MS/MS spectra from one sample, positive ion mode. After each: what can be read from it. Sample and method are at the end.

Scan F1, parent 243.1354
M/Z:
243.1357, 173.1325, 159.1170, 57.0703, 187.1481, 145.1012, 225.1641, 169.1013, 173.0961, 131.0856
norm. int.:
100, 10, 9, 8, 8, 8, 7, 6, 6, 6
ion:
C14H20NaO2+ precursor, C13H17+ (CH3NaO2 lost), C12H15+ (C2H5NaO2 lost), C4H9+, -, C11H13+ (C3H7NaO2 lost), -, C13H13+ (CH7NaO2 lost), C12H13O+ (C2H7NaO lost), C10H11+
Tentative composition C14H20NaO2+. Estimated probability 0.52. Elutes at 5.1 min.

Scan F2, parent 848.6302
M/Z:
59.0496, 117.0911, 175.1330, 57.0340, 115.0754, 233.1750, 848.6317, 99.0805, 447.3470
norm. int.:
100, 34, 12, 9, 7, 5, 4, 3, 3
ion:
C3H7O+, C6H13O2+, C9H19O3+, C3H5O+, C6H11O2+, C12H25O4+, C42H90NO15+ precursor, -, -
[M+NH4]+ of C42H86O15, probably CC(O)COC(C)COC(C)COC(C)COC(C)COC(C)COC(C)COC(C)COC(C)COC(C)COC(C)COC(C)COC(C)COC(C)CO. Likely class: Organooxygen compounds. Estimated probability 0.78. Elutes at 5.2 min.
Chance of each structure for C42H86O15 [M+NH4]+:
- CC(O)COC(C)COC(C)COC(C)COC(C)COC(C)COC(C)COC(C)COC(C)COC(C)COC(C)COC(C)COC(C)COC(C)CO, p=78%
- none of these, p=22%

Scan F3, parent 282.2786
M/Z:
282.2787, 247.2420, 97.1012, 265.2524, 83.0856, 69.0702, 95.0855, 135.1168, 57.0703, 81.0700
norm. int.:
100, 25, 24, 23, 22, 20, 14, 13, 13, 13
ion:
C18H36NO+ precursor, C18H31+ (H2O + NH3 lost), C7H13+, C18H33O+ (NH3 lost), C6H11+, C5H9+, C7H11+, C10H15+, C4H9+, C6H9+
Tentatively the lipid FA 18:1 amide (C18H35NO, [M+H]+). Estimated probability 0.51. Elutes at 5.2 min.

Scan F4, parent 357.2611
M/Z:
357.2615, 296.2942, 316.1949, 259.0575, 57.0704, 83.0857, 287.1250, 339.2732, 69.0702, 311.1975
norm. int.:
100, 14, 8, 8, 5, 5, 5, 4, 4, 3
By mass alone: 83.0857 C6H11+, 69.0702 C5H9+, 57.0704 C4H9+. Elutes at 5.2 min.

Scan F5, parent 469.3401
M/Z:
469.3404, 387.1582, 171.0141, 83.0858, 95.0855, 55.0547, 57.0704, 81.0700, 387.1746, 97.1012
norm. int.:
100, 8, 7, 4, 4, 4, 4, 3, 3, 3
By mass alone: 97.1012 C7H13+, 95.0855 C7H11+, 83.0858 C6H11+, 81.0700 C6H9+, 57.0704 C4H9+, 55.0547 C4H7+. Elutes at 5.2 min.

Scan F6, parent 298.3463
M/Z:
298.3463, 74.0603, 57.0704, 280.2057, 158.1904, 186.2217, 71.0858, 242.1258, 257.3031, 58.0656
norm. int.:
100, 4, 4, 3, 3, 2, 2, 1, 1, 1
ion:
C20H44N+ precursor, -, C4H9+, -, C10H24N+, C12H28N+, C5H11+, -, -, C3H8N+
Ion formula C20H44N+; adduct and structure open. Estimated probability 1.00. Elutes at 5.3 min.

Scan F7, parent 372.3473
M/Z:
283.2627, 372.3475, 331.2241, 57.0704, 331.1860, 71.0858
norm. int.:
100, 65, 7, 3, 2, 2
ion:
C18H35O2+ (C4H11NO lost), C22H46NO3+ precursor, -, -, -, -
[M]+ of C22H46NO3; probably 2-hexadecanoyloxyethyl-(2-hydroxyethyl)-dimethylazanium, CCCCCCCCCCCCCCCC(=O)OCC[N+](C)(C)CCO or a near isomer. Estimated probability 0.72. Elutes at 5.3 min.
Chance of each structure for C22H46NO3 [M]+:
- 2-hexadecanoyloxyethyl-(2-hydroxyethyl)-dimethylazanium, CCCCCCCCCCCCCCCC(=O)OCC[N+](C)(C)CCO, p=72%
- none of these, p=28%

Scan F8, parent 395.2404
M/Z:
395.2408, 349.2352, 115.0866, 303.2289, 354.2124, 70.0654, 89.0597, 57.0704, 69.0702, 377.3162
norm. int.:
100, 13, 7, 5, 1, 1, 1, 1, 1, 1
Ion formula C22H35O6+; adduct and structure open. Possibly formed in the source. Elutes at 5.3 min.

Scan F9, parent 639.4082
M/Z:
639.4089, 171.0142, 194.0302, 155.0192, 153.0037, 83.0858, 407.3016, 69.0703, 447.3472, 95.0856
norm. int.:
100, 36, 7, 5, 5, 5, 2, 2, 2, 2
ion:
C33H60NaO10+ precursor, C3H7O8+, -, C3H7O7+, C3H5O7+, C6H11+, C21H43O7+, C5H9+, C28H47O4+, C7H11+
Tentative composition C33H60NaO10+. Estimated probability 0.62. Elutes at 5.4 min.

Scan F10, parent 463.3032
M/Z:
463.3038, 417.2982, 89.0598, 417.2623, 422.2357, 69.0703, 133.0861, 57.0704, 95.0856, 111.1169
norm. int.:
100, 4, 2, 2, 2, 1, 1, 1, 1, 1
Ranked ion formulas (unconfirmed): C27H43O6+ (82% of fragment height); C25H44NaO6+ (88% of fragment height). Neutral losses: CH2O2 to 417.2982, C2H6O to 417.2623. By mass alone: 133.0861 C6H13O3+, 111.1169 C8H15+, 95.0856 C7H11+, 89.0598 C4H9O2+, 69.0703 C5H9+, 57.0704 C4H9+. Possible markers: 133.0861 (polyethylene glycol unit), 89.0598 (polyethylene glycol unit). Elutes at 5.4 min.

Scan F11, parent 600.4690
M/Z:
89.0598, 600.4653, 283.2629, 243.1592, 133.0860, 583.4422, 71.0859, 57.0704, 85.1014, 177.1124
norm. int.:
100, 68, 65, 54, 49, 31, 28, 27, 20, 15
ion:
C4H9O2+, C30H66NO10+ precursor, C18H35O2+, C13H23O4+, C6H13O3+, C30H63O10+ (NH3 lost), C5H11+, C4H9+, C6H13+, C8H17O4+
[M+NH4]+ of C30H62O10; probably Polidocanol, CCCCCCCCCCCCOCCOCCOCCOCCOCCOCCOCCOCCOCCO or a near isomer. Estimated probability 0.84. Elutes at 5.5 min.
Chance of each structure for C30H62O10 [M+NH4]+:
- Polidocanol, CCCCCCCCCCCCOCCOCCOCCOCCOCCOCCOCCOCCOCCO, p=84%
- none of these, p=16%

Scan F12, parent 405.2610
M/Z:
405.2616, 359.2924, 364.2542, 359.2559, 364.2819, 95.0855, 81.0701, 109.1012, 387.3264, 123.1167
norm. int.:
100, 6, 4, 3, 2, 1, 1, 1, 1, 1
Neutral losses: CH2O2 to 359.2559. By mass alone: 123.1167 C9H15+, 109.1012 C8H13+, 95.0855 C7H11+, 81.0701 C6H9+. Elutes at 5.5 min.

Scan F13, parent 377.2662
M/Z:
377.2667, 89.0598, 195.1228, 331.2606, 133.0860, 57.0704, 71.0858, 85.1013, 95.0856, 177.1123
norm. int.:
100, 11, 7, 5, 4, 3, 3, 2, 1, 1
Ranked ion formulas (unconfirmed): C18H37N2O6+ (96% of fragment height). Neutral losses: CH2O2 to 331.2606. By mass alone: 133.0860 C6H13O3+, 95.0856 C7H11+, 89.0598 C4H9O2+, 85.1013 C6H13+, 71.0858 C5H11+, 57.0704 C4H9+. Possible markers: 133.0860 (polyethylene glycol unit), 89.0598 (polyethylene glycol unit). Elutes at 5.6 min.

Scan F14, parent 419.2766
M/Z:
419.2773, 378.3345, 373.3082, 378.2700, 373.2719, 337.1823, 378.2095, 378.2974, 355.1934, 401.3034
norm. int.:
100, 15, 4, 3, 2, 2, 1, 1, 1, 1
Neutral losses: CH2O2 to 373.2719. Elutes at 5.6 min.

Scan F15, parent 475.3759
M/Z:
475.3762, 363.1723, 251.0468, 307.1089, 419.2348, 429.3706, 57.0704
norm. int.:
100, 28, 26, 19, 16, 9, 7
Neutral losses: CH2O2 to 429.3706. By mass alone: 57.0704 C4H9+. Elutes at 6.0 min.

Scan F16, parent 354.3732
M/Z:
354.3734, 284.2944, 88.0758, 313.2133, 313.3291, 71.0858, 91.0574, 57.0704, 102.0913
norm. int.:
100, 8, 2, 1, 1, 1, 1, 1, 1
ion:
C23H48NO+ precursor, C18H38NO+ (C5H10 lost), C4H10NO+, -, -, C5H11+, -, C4H9+, C5H12NO+
Likely formula C23H47NO ([M+H]+, ion C23H48NO+). Estimated probability 0.92. Elutes at 6.3 min.
Chance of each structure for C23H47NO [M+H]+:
- amylamine-C18:0, CCCCCCCCCCCCCCCCCC(=O)NCCCCC, p=30%
- N-(3-methylbutyl)octadecanamide, CCCCCCCCCCCCCCCCCC(=O)NCCC(C)C, p=14%
- CCCCCNC(=O)CCCCCCCCCCCCCCC(C)C (in silico), p=5%
- CCCCCCCCCCCCCCCCCC(=O)NCC(C)CC (in silico), p=4%
- none of these, p=47%

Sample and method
Species: Methylobacter tundripaludum
MS platform: Q-Exactive
Preparation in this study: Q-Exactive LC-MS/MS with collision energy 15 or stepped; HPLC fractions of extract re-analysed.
Method: stepped collision energy
Dataset: Methylobacter Natural Product Discovery
Tags: Natural Products, Mass spectrometry, MS/MS, Discovery
Repository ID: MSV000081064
